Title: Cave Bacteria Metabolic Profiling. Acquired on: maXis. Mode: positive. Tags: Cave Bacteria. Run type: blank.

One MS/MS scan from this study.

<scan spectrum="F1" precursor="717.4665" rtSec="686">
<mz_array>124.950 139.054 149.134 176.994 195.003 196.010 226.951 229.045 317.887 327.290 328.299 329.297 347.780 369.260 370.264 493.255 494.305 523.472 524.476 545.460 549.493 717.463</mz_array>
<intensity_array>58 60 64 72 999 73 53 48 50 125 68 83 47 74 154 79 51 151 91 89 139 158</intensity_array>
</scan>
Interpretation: Ion formula probably C36H71NaO10P+.
